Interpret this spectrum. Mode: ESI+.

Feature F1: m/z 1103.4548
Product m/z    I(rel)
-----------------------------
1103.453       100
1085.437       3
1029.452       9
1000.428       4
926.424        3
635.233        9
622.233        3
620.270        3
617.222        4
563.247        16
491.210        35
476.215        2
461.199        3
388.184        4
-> Likely formula C51H68N8O18 ([M+Na]+, ion C51H68N8NaO18+). Another ion of the same compound would help confirm this. Estimated probability 0.81. tR 354 s.
Annotated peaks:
m/z 388.184 C18H27N3NaO5+
m/z 1029.452 C49H66N8NaO15+
m/z 1103.453 C51H68N8NaO18+ precursor

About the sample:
Species: Amycolatopsis japonicum
Mass spectrometer: Orbitrap ID-X
Preparation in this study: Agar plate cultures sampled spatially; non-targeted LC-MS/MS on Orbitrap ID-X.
Run details: genotype: EDDS gene deletion mutant; setting: agar plate
Title: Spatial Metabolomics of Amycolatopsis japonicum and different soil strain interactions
Tags: Amycolatopsis japonicum, Soil bacteria, Metabolic interaction
Repository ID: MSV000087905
